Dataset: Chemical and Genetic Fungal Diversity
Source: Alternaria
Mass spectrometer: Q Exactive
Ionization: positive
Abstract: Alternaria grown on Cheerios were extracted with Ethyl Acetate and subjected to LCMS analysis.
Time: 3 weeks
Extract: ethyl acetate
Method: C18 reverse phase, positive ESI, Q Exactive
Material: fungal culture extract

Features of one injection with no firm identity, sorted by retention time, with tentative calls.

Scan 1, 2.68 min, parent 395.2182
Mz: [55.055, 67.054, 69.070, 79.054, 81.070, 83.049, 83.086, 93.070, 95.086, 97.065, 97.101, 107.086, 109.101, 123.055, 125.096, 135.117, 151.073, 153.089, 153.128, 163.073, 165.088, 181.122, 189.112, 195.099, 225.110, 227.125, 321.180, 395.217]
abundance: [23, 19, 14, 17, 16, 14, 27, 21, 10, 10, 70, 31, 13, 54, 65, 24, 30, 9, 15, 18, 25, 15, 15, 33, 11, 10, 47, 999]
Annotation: Low-mass fragments fit 125.096 C8H13O+, 123.055 C6H7N2O+, 97.101 C7H13+.

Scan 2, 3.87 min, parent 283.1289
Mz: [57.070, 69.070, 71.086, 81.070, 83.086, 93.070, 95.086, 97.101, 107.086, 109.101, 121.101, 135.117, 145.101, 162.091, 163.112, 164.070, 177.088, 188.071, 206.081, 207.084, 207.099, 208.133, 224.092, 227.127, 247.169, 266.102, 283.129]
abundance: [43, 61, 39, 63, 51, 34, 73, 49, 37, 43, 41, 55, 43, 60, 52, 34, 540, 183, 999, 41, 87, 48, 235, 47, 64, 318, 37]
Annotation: Mass differences fit NH3 to 266.102. Best ion formula, uncertain: C13H19N2O5+. Estimated probability 0.51.

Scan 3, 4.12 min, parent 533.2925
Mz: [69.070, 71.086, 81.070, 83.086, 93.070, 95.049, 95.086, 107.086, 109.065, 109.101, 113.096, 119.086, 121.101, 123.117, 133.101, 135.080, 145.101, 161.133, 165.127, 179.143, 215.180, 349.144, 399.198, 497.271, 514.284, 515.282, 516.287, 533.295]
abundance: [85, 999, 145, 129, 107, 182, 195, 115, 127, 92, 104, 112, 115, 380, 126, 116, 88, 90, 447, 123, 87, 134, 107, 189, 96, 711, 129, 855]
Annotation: Mass differences fit H2O to 515.282, 2 H2O to 497.271. Low-mass fragments fit 165.127 C11H17O+, 95.086 C7H11+, 71.086 C5H11+. Formula candidates: C24H46NaO11+, score 0.55; C30H45O6S+, score 0.40. The first would be C24H46O11 as [M+Na]+.

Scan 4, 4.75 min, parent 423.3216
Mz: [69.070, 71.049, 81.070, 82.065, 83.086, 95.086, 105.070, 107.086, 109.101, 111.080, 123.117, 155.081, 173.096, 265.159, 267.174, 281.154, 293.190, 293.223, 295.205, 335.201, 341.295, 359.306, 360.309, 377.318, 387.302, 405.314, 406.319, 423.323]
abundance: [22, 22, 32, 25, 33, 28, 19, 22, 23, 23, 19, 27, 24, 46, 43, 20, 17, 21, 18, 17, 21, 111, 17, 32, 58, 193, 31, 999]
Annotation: Mass differences fit CH2O2 + H2O to 359.306. C24H43N2O4+; most likely C24H42N2O4 as [M+H]+. No structure assigned. Estimated probability 0.76.

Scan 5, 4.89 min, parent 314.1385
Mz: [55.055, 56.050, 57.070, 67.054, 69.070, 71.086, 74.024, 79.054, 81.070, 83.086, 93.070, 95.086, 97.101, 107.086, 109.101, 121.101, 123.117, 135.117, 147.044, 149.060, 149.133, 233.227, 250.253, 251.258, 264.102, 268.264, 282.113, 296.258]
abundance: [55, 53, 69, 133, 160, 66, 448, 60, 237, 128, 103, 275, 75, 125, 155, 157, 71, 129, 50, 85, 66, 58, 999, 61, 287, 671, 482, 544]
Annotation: Mass differences fit CH4O to 282.113. C18H20NO4+; most likely C18H19NO4 as [M+H]+. No structure assigned. A better scan would help confirm this. Estimated probability 0.89.

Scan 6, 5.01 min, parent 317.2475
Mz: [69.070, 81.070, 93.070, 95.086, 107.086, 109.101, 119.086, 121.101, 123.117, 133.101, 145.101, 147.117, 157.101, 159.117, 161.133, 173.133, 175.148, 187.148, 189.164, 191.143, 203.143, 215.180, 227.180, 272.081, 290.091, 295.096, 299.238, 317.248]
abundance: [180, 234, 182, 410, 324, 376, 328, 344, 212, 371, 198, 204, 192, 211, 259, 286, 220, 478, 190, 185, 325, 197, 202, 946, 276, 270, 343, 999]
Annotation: Mass differences fit H2O to 299.238. The ion is C21H33O2+. Estimated probability 1.00.

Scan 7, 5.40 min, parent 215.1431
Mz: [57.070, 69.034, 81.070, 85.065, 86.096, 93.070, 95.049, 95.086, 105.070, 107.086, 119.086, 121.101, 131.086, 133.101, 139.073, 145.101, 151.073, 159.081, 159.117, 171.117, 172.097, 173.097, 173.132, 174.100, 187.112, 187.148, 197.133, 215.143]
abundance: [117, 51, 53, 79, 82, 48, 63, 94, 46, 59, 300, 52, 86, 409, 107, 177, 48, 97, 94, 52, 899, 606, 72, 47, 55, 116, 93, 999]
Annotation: Mass differences fit H2O to 197.133, CO to 187.148, C3H6 to 173.097, C4H8 to 159.081. The ion is C15H19O+. Estimated probability 1.00.

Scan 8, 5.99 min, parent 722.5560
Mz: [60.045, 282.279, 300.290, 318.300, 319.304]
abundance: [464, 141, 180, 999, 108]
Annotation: A weak lead: HexCer 36:3;O3, C42H77NO9, [M+H-H2O]+. Estimated probability 0.51.

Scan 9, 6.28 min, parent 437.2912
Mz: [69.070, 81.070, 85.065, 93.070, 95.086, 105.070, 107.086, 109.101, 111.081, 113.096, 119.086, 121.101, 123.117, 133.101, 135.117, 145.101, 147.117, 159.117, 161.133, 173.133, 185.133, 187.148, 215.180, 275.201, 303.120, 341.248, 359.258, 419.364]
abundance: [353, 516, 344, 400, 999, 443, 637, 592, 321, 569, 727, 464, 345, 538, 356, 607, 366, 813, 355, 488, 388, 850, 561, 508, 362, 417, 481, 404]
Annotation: Low-mass fragments fit 159.117 C12H15+, 119.086 C9H11+, 95.086 C7H11+. Formula candidates: C26H37N4O2+, score 0.38; C25H41O6+, score 0.14.

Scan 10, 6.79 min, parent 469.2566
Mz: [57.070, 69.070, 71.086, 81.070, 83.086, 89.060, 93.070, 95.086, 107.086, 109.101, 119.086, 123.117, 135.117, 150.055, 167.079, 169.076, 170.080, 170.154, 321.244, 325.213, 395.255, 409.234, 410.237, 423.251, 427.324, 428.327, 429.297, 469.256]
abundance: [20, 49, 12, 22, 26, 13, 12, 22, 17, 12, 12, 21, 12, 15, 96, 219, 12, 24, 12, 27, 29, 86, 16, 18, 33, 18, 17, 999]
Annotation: Mass differences fit C2H2O3 to 395.255. Low-mass fragments fit 170.154 C10H20NO+, 83.086 C6H11+, 69.070 C5H9+.

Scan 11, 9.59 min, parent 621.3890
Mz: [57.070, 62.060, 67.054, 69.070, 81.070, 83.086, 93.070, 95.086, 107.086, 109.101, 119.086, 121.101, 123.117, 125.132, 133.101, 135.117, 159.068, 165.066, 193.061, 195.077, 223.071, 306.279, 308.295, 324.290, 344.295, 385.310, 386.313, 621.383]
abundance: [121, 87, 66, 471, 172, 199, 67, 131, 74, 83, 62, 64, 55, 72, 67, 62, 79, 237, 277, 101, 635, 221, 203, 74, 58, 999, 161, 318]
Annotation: Low-mass fragments fit 83.086 C6H11+, 81.070 C6H9+, 69.070 C5H9+. Formula candidates: C37H53N2O6+, score 0.13.

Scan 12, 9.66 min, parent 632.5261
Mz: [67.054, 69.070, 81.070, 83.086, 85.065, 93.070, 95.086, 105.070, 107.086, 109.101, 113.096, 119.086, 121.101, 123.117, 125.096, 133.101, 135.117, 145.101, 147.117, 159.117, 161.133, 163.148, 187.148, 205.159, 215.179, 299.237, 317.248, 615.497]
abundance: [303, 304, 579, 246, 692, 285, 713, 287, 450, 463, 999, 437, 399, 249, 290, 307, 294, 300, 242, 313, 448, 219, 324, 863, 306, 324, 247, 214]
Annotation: Best ion formula, uncertain: C39H70NO5+. Estimated probability 0.59.

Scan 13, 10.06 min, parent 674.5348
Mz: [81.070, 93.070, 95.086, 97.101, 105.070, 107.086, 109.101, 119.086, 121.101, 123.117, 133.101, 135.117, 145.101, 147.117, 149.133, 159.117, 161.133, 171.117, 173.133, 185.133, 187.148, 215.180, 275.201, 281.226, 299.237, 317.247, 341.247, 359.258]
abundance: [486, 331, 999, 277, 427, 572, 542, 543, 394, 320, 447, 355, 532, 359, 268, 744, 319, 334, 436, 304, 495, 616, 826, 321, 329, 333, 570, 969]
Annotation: Best ion formula, uncertain: C41H72NO6+. Estimated probability 0.59.

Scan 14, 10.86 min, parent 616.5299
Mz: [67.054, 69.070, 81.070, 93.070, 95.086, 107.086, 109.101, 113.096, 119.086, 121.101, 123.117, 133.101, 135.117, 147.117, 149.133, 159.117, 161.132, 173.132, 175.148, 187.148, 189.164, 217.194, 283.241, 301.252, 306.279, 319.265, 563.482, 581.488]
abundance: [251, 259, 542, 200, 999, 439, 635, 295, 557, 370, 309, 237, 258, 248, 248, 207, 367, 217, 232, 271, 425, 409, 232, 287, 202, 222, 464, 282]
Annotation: Best ion formula, uncertain: C39H70NO4+. Estimated probability 0.69.

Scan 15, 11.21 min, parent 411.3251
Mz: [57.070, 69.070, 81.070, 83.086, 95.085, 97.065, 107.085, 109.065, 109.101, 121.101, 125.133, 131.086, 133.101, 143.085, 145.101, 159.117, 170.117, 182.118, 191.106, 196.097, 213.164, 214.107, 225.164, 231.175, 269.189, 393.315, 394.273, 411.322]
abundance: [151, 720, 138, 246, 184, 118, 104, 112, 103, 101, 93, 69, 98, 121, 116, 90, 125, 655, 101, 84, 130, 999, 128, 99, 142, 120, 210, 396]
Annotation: Mass differences fit H2O to 393.315. Low-mass fragments fit 95.085 C7H11+, 83.086 C6H11+, 69.070 C5H9+.
